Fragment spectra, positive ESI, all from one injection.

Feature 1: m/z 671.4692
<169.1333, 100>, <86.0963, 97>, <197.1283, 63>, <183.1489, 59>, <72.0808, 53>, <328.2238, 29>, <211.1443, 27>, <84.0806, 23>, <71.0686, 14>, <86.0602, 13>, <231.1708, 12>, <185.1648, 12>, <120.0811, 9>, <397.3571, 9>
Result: Tentative formulas, best first: C33H63N6O8+ (95% of fragment height). If right, neutral C33H62N6O8, [M+H]+. Under C33H63N6O8+: assigned ions: 397.3571 C27H45N2+, 328.2238 C16H30N3O4+, 231.1708 C11H23N2O3+, 211.1443 C11H19N2O2+, 197.1283 C10H17N2O2+, 185.1648 C10H21N2O+, 183.1489 C10H19N2O+, 169.1333 C9H17N2O+, 120.0811 C8H10N+, 86.0963 C5H12N+, 86.0602 C4H8NO+, 84.0806 C5H10N+, 72.0808 C4H10N+. Retention 53 s. Collision energy 50.

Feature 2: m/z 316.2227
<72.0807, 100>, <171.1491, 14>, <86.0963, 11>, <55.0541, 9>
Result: Likely CC(C)C(N)C(=O)NC(C(=O)NC(C(=O)O)C(C)C)C(C)C or a close isomer (C15H29N3O4, [M+H]+). Class: Polypeptides. Retention 53 s. Collision energy 50.
Peak formulas, by exact mass: 171.1491 C9H19N2O+ (loss of C6H11NO3); 86.0963 C5H12N+; 72.0807 C4H10N+; 55.0541 C4H7+
Ranked candidates for C15H29N3O4 [M+H]+: CC(C)C(N)C(=O)NC(C(=O)NC(C(=O)O)C(C)C)C(C)C (77%); something else (23%)

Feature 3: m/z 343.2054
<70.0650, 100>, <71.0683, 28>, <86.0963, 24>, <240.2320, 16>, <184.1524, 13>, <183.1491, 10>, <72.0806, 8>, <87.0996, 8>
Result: Likely formula C16H27N3O5 ([M+H]+, ion C16H28N3O5+). What was isolated is the M+1 isotope of that ion. The spectrum may be mixed. Retention 53 s. Collision energy 50.

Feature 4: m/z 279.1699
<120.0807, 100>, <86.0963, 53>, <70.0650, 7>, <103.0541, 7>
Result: [M+H]+ of C15H22N2O3; a weak lead is H-Phe-Leu-OH, CC(C)CC(NC(=O)C(N)Cc1ccccc1)C(=O)O or something close to it. Class: Carboxylic acids and derivatives. Retention 53 s. Collision energy 50.
Peak formulas, by exact mass: 120.0807 C8H10N+ (loss of C7H13NO3); 103.0541 C8H7+ (loss of C7H16N2O3); 86.0963 C5H12N+ (loss of C10H11NO3); 70.0650 C4H8N+

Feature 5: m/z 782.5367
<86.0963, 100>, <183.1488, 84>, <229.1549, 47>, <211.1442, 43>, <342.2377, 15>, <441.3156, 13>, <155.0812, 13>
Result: Low-mass fragments fit 155.0812 C7H11N2O2+, 86.0963 C5H12N+. Possible markers: 86.0963 (leucine or isoleucine immonium). Retention 53 s. Collision energy 50.

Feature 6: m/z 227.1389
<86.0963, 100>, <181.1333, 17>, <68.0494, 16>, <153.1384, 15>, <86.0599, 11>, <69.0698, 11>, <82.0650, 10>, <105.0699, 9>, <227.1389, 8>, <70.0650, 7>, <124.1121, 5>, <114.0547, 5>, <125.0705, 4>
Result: Likely formula C11H18N2O3 ([M+H]+, ion C11H19N2O3+). Class: Carboxylic acids and derivatives. The spectrum may be mixed. Retention 54 s. Collision energy 50.
Peak formulas, by exact mass: 227.1389 precursor; 181.1333 C10H17N2O+ (loss of CH2O2); 153.1384 C9H17N2+ (loss of C2H2O3); 125.0705 C6H9N2O+ (loss of C5H10O2); 124.1121 C8H14N+ (loss of C3H5NO3); 114.0547 C5H8NO2+ (loss of C6H11NO); 105.0699 C8H9+ (loss of C3H10N2O3); 86.0963 C5H12N+ (loss of C6H7NO3); 86.0599 C4H8NO+ (loss of C7H11NO2); 82.0650 C5H8N+ (loss of C6H11NO3); 70.0650 C4H8N+ (loss of C7H11NO3); 69.0698 C5H9+ (loss of C6H10N2O3); 68.0494 C4H6N+ (loss of C7H13NO3)
Ranked candidates for C11H18N2O3 [M+H]+: CC(C)CC1NC(=O)C2C(O)CCN2C1=O (6%); CCC(C)C1NC(=O)C2C(O)CCN2C1=O (6%); CC(C)CC1N=C(O)C2CCC(O)N2C1=O (5%); Staphyloamide A, CCC(C)C1NC(=O)C2(O)CCCN2C1=O (4%); something else (79%)

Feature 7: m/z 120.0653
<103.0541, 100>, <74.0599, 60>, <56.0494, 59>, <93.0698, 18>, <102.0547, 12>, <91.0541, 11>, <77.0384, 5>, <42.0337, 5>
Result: Ion formula C4H10NO3+; adduct and structure open. Class: Carboxylic acids and derivatives. Retention 54 s. Collision energy 50.
Peak formulas, by exact mass: 102.0547 C4H8NO2+ (loss of H2O); 74.0599 C3H8NO+ (loss of CH2O2); 56.0494 C3H6N+ (loss of CH2O2 + H2O); 42.0337 C2H4N+ (loss of C2H6O3)

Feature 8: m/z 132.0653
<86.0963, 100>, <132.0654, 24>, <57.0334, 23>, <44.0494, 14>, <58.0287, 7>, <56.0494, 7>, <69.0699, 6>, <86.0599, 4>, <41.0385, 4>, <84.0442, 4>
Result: Ion formula C5H10NO3+; adduct and structure open. Much of the strong signal is not assigned to this ion. The spectrum may be mixed. Retention 54 s. Collision energy 50.

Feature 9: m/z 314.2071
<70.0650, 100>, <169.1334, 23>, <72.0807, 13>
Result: [M+H]+ of C15H27N3O4; a weak lead is Pro-Val-Val, CC(C)C(NC(=O)C(NC(=O)C1CCCN1)C(C)C)C(=O)O or something close to it. Retention 55 s. Collision energy 50.
Peak formulas, by exact mass: 169.1334 C9H17N2O+ (loss of C6H11NO3); 72.0807 C4H10N+; 70.0650 C4H8N+
Ranked candidates for C15H27N3O4 [M+H]+: Pro-Val-Val, CC(C)C(NC(=O)C(NC(=O)C1CCCN1)C(C)C)C(=O)O (67%); something else (33%)

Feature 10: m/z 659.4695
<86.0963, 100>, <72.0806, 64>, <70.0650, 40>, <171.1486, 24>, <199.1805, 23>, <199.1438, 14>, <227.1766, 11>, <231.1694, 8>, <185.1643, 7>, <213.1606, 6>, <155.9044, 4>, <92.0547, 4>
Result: Best ion formula, uncertain: C32H63N6O8+. Retention 55 s. Collision energy 50.
Peak formulas, by exact mass: 231.1694 C11H23N2O3+; 199.1805 C11H23N2O+; 199.1438 C10H19N2O2+; 185.1643 C10H21N2O+; 171.1486 C9H19N2O+; 86.0963 C5H12N+; 72.0806 C4H10N+; 70.0650 C4H8N+
Ranked candidates for C16H31N3O4 [2M+H]+: Val-Leu-Val, CC(C)CC(NC(=O)C(N)C(C)C)C(=O)NC(C(=O)O)C(C)C (18%); Val-Val-Ile, CCC(C)C(NC(=O)C(NC(=O)C(N)C(C)C)C(C)C)C(=O)O (8%); Val-Ile-Val, CCC(C)C(NC(=O)C(N)C(C)C)C(=O)NC(C(=O)O)C(C)C (5%); Val-Val-Leu, CC(C)CC(NC(=O)C(NC(=O)C(N)C(C)C)C(C)C)C(=O)O (4%); something else (65%)

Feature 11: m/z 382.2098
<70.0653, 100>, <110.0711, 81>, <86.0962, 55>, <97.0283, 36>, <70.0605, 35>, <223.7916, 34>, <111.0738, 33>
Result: [M+K]+ of C17H33N3O4; a weak lead is Leu-Ile-Val, CCC(C)C(NC(=O)C(N)CC(C)C)C(=O)NC(C(=O)O)C(C)C or something close to it. This ion alone may not settle the call. Retention 55 s. Collision energy 50.
Peak formulas, by exact mass: 110.0711 C5H8N3+; 97.0283 C5H5O2+; 86.0962 C5H12N+; 70.0653 C4H8N+

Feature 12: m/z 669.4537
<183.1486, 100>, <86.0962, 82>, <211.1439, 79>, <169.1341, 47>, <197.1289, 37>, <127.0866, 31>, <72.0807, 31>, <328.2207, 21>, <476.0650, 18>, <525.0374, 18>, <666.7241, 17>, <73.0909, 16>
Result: Likely formula C33H60N6O8 ([M+H]+, ion C33H61N6O8+). Retention 55 s. Collision energy 50.
Peak formulas, by exact mass: 328.2207 C14H28N6O3+•; 211.1439 C11H19N2O2+; 197.1289 C10H17N2O2+; 183.1486 C10H19N2O+; 169.1341 C9H17N2O+; 127.0866 C6H11N2O+; 86.0962 C5H12N+; 72.0807 C4H10N+

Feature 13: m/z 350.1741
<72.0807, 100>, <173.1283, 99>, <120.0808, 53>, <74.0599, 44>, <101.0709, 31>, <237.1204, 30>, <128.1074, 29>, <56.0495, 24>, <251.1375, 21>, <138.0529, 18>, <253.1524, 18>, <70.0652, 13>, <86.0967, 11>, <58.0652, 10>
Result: Best ion formula, uncertain: C14H28N3O5S+. Retention 55 s. Collision energy 50.
Peak formulas, by exact mass: 173.1283 C8H17N2O2+ (loss of C6H11NO3S); 128.1074 C7H14NO+; 120.0808 C8H10N+; 101.0709 C4H9N2O+; 86.0967 C5H12N+; 74.0599 C3H8NO+; 72.0807 C4H10N+; 70.0652 C4H8N+; 58.0652 C3H8N+; 56.0495 C3H6N+
Ranked candidates for C14H27N3O5S [M+H]+: Thr-Val-Met, CSCCC(NC(=O)C(NC(=O)C(N)C(C)O)C(C)C)C(=O)O (30%); something else (70%)

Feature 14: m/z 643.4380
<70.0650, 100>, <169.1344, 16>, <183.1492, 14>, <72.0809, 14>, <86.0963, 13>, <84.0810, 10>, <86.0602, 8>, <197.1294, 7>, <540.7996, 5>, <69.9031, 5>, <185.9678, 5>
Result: Best ion formula, uncertain: C31H59N6O8+. Retention 55 s. Collision energy 50.
Peak formulas, by exact mass: 183.1492 C10H19N2O+; 169.1344 C9H17N2O+; 86.0963 C5H12N+; 86.0602 C4H8NO+; 84.0810 C5H10N+; 72.0809 C4H10N+; 70.0650 C4H8N+

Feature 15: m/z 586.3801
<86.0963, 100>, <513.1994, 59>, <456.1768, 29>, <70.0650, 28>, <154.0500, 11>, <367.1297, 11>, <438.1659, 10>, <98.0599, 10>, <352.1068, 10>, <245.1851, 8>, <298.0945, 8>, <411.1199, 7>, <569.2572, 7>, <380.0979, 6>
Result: Best ion formula, uncertain: C28H52N5O8+. The call may need more than this one scan. Retention 56 s. Collision energy 50.
Peak formulas, by exact mass: 245.1851 C12H25N2O3+; 154.0500 C7H8NO3+; 98.0599 C5H8NO+; 86.0963 C5H12N+; 70.0650 C4H8N+

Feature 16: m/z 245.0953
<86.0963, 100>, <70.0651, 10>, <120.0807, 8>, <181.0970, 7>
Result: Likely formula C10H16N2O3S ([M+H]+, ion C10H17N2O3S+). Class: Carboxylic acids and derivatives. The spectrum may be mixed. Retention 56 s. Collision energy 50.
Peak formulas, by exact mass: 181.0970 C9H13N2O2+ (loss of CH4OS); 120.0807 C8H10N+ (loss of C2H7NO3S); 86.0963 C5H12N+ (loss of C5H5NO3S); 70.0651 C4H8N+ (loss of C6H9NO3S)
Ranked candidates for C10H16N2O3S [M+H]+: Cyclo(L-Pro-OMet), C[S+]([O-])CCC1NC(=O)C2CCCN2C1=O (15%); something else (85%)

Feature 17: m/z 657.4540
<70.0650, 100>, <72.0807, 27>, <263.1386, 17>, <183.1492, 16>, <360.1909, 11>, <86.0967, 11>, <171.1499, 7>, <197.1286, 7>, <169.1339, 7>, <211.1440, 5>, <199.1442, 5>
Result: Low-mass fragments fit 169.1339 C9H17N2O+, 86.0967 C5H12N+, 72.0807 C4H10N+, 70.0650 C4H8N+. Possible markers: 70.0650 (proline immonium). Tentative formulas, best first: C32H61N6O8+ (84% of fragment height). Retention 56 s. Collision energy 50.

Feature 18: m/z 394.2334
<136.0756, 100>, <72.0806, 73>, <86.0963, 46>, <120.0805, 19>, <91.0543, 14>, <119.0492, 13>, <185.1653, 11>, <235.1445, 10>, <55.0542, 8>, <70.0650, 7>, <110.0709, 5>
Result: [M+H]+ of C20H31N3O5; a weak lead is Tyr-Val-Leu, CC(C)CC(NC(=O)C(NC(=O)C(N)Cc1ccc(O)cc1)C(C)C)C(=O)O or something close to it. Retention 56 s. Collision energy 50.
Peak formulas, by exact mass: 235.1445 C13H19N2O2+ (loss of C7H13NO3); 185.1653 C10H21N2O+; 136.0756 C8H10NO+; 120.0805 C8H10N+; 119.0492 C8H7O+; 110.0709 C5H8N3+; 91.0543 C7H7+; 86.0963 C5H12N+; 72.0806 C4H10N+; 70.0650 C4H8N+; 55.0542 C4H7+
Ranked candidates for C20H31N3O5 [M+H]+: Tyr-Val-Leu, CC(C)CC(NC(=O)C(NC(=O)C(N)Cc1ccc(O)cc1)C(C)C)C(=O)O (25%); Tyr-Val-Ile, CCC(C)C(NC(=O)C(NC(=O)C(N)Cc1ccc(O)cc1)C(C)C)C(=O)O (7%); something else (68%)

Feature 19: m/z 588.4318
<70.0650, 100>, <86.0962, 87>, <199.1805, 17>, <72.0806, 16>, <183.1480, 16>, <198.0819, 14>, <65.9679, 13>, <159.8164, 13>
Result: Low-mass fragments fit 86.0962 C5H12N+, 72.0806 C4H10N+, 70.0650 C4H8N+. Possible markers: 86.0962 (leucine or isoleucine immonium), 70.0650 (proline immonium). Retention 56 s. Collision energy 50.

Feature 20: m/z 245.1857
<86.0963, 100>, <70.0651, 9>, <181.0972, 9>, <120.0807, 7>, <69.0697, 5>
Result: Likely formula C12H24N2O3 ([M+H]+, ion C12H25N2O3+). Class: Carboxylic acids and derivatives. Retention 56 s. Collision energy 50.
Peak formulas, by exact mass: 120.0807 C8H10N+ (loss of C4H15NO3); 86.0963 C5H12N+ (loss of C7H13NO3); 70.0651 C4H8N+ (loss of C8H17NO3); 69.0697 C5H9+ (loss of C7H16N2O3)
Ranked candidates for C12H24N2O3 [M+H]+: Leucylleucine, CC(C)CC(N)C(=O)NC(CC(C)C)C(=O)O (30%); H-Leu-Ile-OH, CCC(C)C(NC(=O)C(N)CC(C)C)C(=O)O (5%); Isoleucylisoleucine, CCC(C)C(N)C(=O)NC(C(=O)O)C(C)CC (3%); H-Ile-Leu-OH, CCC(C)C(N)C(=O)NC(CC(C)C)C(=O)O (3%); something else (59%)

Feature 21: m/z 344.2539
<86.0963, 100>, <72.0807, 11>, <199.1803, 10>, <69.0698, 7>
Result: [M+H]+ of C17H33N3O4; a weak lead is Leu-Ile-Val, CCC(C)C(NC(=O)C(N)CC(C)C)C(=O)NC(C(=O)O)C(C)C or something close to it. Retention 56 s. Collision energy 50.
Peak formulas, by exact mass: 199.1803 C11H23N2O+ (loss of C6H11NO3); 86.0963 C5H12N+; 72.0807 C4H10N+; 69.0698 C5H9+
Ranked candidates for C17H33N3O4 [M+H]+: Ile-Ile-Val, CCC(C)C(N)C(=O)NC(C(=O)NC(C(=O)O)C(C)C)C(C)CC (18%); Leu-Ile-Val, CCC(C)C(NC(=O)C(N)CC(C)C)C(=O)NC(C(=O)O)C(C)C (7%); Ile-Leu-Val, CCC(C)C(N)C(=O)NC(CC(C)C)C(=O)NC(C(=O)O)C(C)C (7%); Leu-Leu-Val, CC(C)CC(N)C(=O)NC(CC(C)C)C(=O)NC(C(=O)O)C(C)C (5%); something else (63%)

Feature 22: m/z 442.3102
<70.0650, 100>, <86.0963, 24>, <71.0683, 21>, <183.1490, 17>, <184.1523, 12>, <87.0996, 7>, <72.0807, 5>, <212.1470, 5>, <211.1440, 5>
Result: Likely formula C22H40N4O5 ([M+H]+, ion C22H41N4O5+). What was isolated is the M+1 isotope of that ion. Retention 57 s. Collision energy 50.

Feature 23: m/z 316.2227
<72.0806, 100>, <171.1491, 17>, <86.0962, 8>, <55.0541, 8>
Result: Likely CC(C)C(N)C(=O)NC(C(=O)NC(C(=O)O)C(C)C)C(C)C or a close isomer (C15H29N3O4, [M+H]+). Class: Polypeptides. Retention 57 s. Collision energy 50.
Peak formulas, by exact mass: 171.1491 C9H19N2O+ (loss of C6H11NO3); 86.0962 C5H12N+; 72.0806 C4H10N+; 55.0541 C4H7+
Ranked candidates for C15H29N3O4 [M+H]+: CC(C)C(N)C(=O)NC(C(=O)NC(C(=O)O)C(C)C)C(C)C (77%); something else (23%)

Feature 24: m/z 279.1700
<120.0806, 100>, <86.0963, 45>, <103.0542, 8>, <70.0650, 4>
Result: [M+H]+ of C15H22N2O3; a weak lead is H-Phe-Leu-OH, CC(C)CC(NC(=O)C(N)Cc1ccccc1)C(=O)O or something close to it. Class: Carboxylic acids and derivatives. Retention 57 s. Collision energy 50.
Peak formulas, by exact mass: 120.0806 C8H10N+ (loss of C7H13NO3); 103.0542 C8H7+ (loss of C7H16N2O3); 86.0963 C5H12N+ (loss of C10H11NO3); 70.0650 C4H8N+

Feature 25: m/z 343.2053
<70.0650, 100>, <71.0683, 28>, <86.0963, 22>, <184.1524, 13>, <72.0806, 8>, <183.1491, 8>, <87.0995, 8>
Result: Likely formula C16H27N3O5 ([M+H]+, ion C16H28N3O5+). What was isolated is the M+1 isotope of that ion. The spectrum may be mixed. Retention 57 s. Collision energy 50.

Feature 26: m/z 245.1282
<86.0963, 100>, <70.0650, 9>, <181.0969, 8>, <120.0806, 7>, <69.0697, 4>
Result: [M+H]+ of C14H16N2O2; a weak lead is cyclo(L-Phe-D-Pro), O=C1NC(Cc2ccccc2)C(=O)N2CCCC12 or something close to it. The spectrum may be mixed. Retention 58 s. Collision energy 50.
Peak formulas, by exact mass: 181.0969 C9H13N2O2+ (loss of C5H4); 120.0806 C8H10N+ (loss of C6H7NO2); 86.0963 C5H12N+ (loss of C9H5NO2); 70.0650 C4H8N+ (loss of C10H9NO2); 69.0697 C5H9+ (loss of C9H8N2O2)
Ranked candidates for C14H16N2O2 [M+H]+: cyclo(L-Phe-D-Pro), O=C1NC(Cc2ccccc2)C(=O)N2CCCC12 (44%); something else (56%)

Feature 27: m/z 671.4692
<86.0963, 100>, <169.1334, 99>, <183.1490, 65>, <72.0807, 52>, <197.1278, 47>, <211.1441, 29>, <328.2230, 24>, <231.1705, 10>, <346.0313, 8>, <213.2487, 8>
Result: Tentative formulas, best first: C33H63N6O8+ (95% of fragment height). If right, neutral C33H62N6O8, [M+H]+. Under C33H63N6O8+: assigned ions: 328.2230 C16H30N3O4+, 231.1705 C11H23N2O3+, 211.1441 C11H19N2O2+, 197.1278 C10H17N2O2+, 183.1490 C10H19N2O+, 169.1334 C9H17N2O+, 86.0963 C5H12N+, 72.0807 C4H10N+. Retention 58 s. Collision energy 50.

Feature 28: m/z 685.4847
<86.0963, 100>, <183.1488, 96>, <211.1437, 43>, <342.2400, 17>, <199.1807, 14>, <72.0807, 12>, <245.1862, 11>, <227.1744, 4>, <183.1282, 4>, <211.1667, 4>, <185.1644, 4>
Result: Low-mass fragments fit 86.0963 C5H12N+, 72.0807 C4H10N+. Possible markers: 86.0963 (leucine or isoleucine immonium). Tentative formulas, best first: C33H69N2O12+ (75% of fragment height). Retention 58 s. Collision energy 50.

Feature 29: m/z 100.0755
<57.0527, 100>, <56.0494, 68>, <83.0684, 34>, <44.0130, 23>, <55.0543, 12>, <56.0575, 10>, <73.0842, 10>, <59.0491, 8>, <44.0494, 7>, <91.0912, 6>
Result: Ion formula C5H10NO+; adduct and structure open. Much of the strong signal is not assigned to this ion. Retention 58 s. Collision energy 50.

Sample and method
Organism or sample type: Escherichia coli
Mass spectrometer: Thermo Orbitrap Exploris 240
Sample: strain: clinical isolate; dose: 4x MIC; time: 0 h; material: culture supernatant
Study: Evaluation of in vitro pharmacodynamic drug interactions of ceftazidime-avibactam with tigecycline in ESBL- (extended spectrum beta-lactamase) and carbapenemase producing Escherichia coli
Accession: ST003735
